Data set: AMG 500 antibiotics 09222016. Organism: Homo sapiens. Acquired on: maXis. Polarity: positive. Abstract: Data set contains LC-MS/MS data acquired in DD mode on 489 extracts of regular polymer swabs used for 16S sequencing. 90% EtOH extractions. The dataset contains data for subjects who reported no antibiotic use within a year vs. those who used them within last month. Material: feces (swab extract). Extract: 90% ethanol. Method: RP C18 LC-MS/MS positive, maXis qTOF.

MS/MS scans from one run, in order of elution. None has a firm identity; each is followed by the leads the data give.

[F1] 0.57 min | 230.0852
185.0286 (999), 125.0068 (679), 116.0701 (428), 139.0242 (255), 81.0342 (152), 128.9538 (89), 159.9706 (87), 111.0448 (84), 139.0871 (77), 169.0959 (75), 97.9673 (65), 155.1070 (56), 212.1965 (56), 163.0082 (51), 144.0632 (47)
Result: Tentative composition C10H16NO3S+. The call may need more than this one scan.
Peak assignments: 185.0286: C8H9O3S+ | 155.1070: C9H15O2+ | 125.0068: C6H5OS+ | 111.0448: C6H7O2+ | 81.0342: C5H5O+

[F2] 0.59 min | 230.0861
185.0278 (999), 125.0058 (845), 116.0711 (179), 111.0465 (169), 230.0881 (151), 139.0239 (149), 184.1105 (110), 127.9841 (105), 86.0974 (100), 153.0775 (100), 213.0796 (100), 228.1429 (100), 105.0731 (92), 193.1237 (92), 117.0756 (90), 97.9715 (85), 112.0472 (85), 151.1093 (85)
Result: Tentative composition C10H16NO3S+. The call may need more than this one scan.
Peak assignments: 230.0881: C10H16NO3S+ (precursor) | 185.0278: C8H9O3S+ | 125.0058: C6H5OS+ | 116.0711: C5H10NO2+ | 105.0731: C5H13S+ | 86.0974: C5H12N+
Possible structures for C10H15NO3S [M+H]+ (probability): CN(C)Cc1ccc(CSCC(=O)O)o1: 24% | none of these: 76%

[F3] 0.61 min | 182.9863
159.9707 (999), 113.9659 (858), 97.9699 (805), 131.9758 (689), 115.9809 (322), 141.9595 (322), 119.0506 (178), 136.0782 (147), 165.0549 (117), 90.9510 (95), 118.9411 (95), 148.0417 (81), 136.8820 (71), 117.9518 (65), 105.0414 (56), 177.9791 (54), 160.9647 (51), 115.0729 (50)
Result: Reads as inorganic or metal-containing ion.

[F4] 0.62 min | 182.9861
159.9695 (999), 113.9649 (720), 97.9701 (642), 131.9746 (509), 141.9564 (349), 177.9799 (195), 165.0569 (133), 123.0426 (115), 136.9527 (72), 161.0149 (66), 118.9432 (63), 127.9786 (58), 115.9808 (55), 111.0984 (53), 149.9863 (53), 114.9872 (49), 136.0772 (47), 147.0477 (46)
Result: Reads as inorganic or metal-containing ion.

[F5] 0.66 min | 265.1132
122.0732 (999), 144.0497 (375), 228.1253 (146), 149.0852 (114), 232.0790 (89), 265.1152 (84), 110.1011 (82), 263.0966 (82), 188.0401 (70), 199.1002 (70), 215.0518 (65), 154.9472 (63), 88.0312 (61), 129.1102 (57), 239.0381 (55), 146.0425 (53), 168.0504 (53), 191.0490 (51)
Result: Tentative composition C12H17N4OS+. Likely class: Diazines.
Peak assignments: 265.1152: C12H17N4OS+ (precursor) | 149.0852: C9H11NO+• | 144.0497: C6H10NOS+ | 122.0732: C8H10O+•

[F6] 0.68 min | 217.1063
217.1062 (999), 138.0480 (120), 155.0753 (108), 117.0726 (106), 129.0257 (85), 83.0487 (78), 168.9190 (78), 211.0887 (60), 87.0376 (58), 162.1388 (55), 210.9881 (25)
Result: Tentative composition C9H14N4NaO+. This scan alone may not settle the call.

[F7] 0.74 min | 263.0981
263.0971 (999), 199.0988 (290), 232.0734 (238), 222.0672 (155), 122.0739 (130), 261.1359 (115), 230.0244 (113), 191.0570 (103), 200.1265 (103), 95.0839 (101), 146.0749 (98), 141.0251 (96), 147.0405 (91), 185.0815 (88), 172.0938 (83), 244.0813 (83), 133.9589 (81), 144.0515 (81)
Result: Tentative composition C12H15N4OS+. This scan alone may not settle the call.

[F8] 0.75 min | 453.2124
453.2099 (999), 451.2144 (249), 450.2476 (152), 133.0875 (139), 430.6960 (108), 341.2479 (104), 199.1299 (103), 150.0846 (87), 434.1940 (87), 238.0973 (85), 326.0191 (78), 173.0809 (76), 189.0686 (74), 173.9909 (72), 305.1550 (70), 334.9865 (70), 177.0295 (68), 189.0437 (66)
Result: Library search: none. Formula: undetermined. Fragments with one fitting formula: 133.0875 C6H13O3+. Commonly read as 133.0875 (polyethylene glycol unit), though other structures fit.

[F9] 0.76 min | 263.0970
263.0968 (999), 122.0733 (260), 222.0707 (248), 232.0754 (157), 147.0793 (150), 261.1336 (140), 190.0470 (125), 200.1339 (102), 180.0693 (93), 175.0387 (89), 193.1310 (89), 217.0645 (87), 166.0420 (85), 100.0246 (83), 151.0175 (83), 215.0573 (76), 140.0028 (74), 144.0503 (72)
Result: Tentative composition C12H15N4OS+.

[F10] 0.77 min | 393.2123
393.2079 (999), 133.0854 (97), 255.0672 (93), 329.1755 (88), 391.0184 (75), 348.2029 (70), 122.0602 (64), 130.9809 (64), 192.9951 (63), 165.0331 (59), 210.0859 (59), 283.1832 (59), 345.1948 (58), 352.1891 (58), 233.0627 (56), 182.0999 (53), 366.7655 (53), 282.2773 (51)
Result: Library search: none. Formula: undetermined.

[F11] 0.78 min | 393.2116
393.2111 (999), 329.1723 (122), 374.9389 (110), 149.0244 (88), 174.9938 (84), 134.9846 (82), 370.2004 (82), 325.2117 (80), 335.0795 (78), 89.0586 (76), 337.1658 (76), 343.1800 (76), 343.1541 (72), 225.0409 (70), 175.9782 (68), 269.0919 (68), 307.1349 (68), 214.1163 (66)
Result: Tentative composition C16H34NaO9+. This ion alone may not settle the call.

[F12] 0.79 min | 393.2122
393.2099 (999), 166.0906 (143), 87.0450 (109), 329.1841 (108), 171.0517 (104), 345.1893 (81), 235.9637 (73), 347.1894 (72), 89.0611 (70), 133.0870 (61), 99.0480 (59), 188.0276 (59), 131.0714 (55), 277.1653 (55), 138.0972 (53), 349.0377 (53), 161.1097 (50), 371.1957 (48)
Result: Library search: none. Formula: undetermined. Fragments with one fitting formula: 133.0870 C6H13O3+, 131.0714 C6H11O3+, 87.0450 C4H7O2+. Commonly read as 133.0870 (polyethylene glycol unit), though other structures fit.

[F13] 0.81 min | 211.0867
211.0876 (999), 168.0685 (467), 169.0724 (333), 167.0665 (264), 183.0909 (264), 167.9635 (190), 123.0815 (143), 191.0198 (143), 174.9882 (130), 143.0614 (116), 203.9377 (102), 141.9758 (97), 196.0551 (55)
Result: Ion C13H11N2O+, likely [M+H]+ of C13H10N2O; structure open.

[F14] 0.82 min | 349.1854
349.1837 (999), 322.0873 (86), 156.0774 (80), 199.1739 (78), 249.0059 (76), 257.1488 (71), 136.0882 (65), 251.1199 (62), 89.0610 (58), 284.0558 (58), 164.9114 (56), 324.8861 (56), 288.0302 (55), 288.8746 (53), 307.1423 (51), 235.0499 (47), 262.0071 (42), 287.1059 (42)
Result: Tentative composition C14H30NaO8+. This ion alone may not settle the call.

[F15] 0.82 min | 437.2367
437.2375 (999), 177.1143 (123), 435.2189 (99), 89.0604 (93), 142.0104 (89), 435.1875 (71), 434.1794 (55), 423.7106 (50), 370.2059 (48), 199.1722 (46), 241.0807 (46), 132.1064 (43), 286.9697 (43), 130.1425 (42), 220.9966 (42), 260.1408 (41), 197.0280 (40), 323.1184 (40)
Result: Tentative composition C18H38NaO10+. This scan alone may not settle the call.
